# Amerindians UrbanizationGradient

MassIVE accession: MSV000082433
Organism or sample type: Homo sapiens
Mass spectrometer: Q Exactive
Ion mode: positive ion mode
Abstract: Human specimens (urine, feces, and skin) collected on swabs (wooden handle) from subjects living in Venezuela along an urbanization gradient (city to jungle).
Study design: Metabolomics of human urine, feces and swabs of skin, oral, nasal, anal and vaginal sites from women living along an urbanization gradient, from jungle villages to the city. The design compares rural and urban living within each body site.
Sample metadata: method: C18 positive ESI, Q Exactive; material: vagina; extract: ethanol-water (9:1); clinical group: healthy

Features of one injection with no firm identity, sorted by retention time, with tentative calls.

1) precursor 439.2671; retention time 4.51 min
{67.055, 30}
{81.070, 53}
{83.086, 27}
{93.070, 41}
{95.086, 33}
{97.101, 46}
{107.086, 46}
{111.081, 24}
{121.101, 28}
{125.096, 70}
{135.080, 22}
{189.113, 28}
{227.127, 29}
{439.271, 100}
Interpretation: Tentative composition C24H39O7+. Estimated probability 0.74.
Assigned peaks: 67.055: C5H7+ | 81.070: C6H9+ | 83.086: C6H11+ | 93.070: C7H9+ | 95.086: C7H11+ | 97.101: C7H13+ | 107.086: C8H11+ | 111.081: C7H11O+ | 135.080: C9H11O+ | 189.113: C9H17O4+ | 227.127: C12H19O4+ | 439.271: C24H39O7+ precursor

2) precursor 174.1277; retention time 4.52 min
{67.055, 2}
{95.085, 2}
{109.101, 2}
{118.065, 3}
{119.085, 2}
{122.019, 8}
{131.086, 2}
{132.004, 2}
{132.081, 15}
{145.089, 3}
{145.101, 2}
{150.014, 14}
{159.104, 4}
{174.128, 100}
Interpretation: Likely 2,2,4-Trimethyl-1,2-dihydroquinoline, CC1=CC(C)(C)Nc2ccccc21 (C12H15N, [M+H]+). Estimated probability 0.77.
Assigned peaks: 67.055: C5H7+ | 95.085: C7H11+ loss of C5H5N | 109.101: C8H13+ loss of C4H3N | 118.065: C8H8N+ loss of C4H8 | 119.085: C9H11+ loss of C3H5N | 131.086: C10H11+ loss of C2H5N | 132.081: C9H10N+ loss of C3H6 | 145.089: C10H11N+• | 145.101: C11H13+ loss of CH3N | 159.104: C11H13N+• | 174.128: C12H16N+ precursor
Ranked candidates for C12H15N [M+H]+: 2,2,4-Trimethyl-1,2-dihydroquinoline, CC1=CC(C)(C)Nc2ccccc21 (0.77) | 2,2,3-trimethyl-1H-quinoline, CC1=Cc2ccccc2NC1(C)C (0.03) | not listed (0.20)

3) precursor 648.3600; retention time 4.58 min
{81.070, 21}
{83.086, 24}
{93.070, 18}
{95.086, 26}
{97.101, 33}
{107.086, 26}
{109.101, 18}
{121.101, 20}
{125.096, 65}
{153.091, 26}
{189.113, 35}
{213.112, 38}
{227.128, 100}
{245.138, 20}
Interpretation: Small ions: 109.101 C8H13+, 107.086 C8H11+, 97.101 C7H13+, 95.086 C7H11+, 93.070 C7H9+, 83.086 C6H11+, 81.070 C6H9+. Tentative formulas, best first: C31H54NO13+, score 0.45.

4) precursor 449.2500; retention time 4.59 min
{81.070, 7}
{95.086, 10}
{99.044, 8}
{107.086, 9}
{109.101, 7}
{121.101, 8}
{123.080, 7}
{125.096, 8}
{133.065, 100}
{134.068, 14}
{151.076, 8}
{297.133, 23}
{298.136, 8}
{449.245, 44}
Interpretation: Tentative composition C23H38NaO7+. Another ion of the same compound would help confirm this. Estimated probability 0.66.
Assigned peaks: 81.070: C6H9+ | 95.086: C7H11+ | 99.044: C5H7O2+ | 107.086: C8H11+ | 109.101: C8H13+ | 133.065: C9H9O+ | 151.076: C9H11O2+ | 297.133: C15H21O6+

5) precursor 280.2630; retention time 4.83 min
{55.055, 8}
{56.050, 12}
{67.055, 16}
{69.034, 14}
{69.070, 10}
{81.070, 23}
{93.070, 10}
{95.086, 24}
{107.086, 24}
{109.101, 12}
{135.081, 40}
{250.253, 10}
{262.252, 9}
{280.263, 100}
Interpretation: A weak lead: SPB 18:2;O2, C18H35NO2, [M+H-H2O]+. Estimated probability 0.64.
Assigned peaks: 55.055: C4H7+ | 56.050: C3H6N+ | 67.055: C5H7+ | 69.034: C4H5O+ | 69.070: C5H9+ | 81.070: C6H9+ | 93.070: C7H9+ | 95.086: C7H11+ | 107.086: C8H11+ | 109.101: C8H13+ | 135.081: C9H11O+ | 250.253: C17H32N+ loss of CH2O | 262.252: C18H32N+ loss of H2O | 280.263: C18H34NO+ precursor

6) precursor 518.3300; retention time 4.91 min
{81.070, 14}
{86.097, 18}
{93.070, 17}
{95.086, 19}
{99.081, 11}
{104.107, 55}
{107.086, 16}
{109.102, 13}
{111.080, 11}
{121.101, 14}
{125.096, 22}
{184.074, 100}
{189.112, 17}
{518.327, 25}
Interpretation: Small ions: 109.102 C8H13+, 107.086 C8H11+, 104.107 C5H14NO+, 99.081 C6H11O+, 95.086 C7H11+, 93.070 C7H9+, 86.097 C5H12N+, 81.070 C6H9+. Possible markers: 104.107 (choline). Tentative formulas, best first: C30H48NO4S+, score 0.39.

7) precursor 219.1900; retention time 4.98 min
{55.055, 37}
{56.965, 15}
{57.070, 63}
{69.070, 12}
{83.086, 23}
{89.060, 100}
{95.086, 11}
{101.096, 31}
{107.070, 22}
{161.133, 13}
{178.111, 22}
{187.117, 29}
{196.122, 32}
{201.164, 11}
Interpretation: Small ions: 57.070 C4H9+.

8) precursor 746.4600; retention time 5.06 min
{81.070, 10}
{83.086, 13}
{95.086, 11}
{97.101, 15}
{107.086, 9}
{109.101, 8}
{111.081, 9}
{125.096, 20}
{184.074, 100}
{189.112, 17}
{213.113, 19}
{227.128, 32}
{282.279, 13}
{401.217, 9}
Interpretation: Small ions: 109.101 C8H13+, 107.086 C8H11+, 97.101 C7H13+, 95.086 C7H11+, 83.086 C6H11+, 81.070 C6H9+. Tentative formulas, best first: C38H69NO11P+, score 0.15.
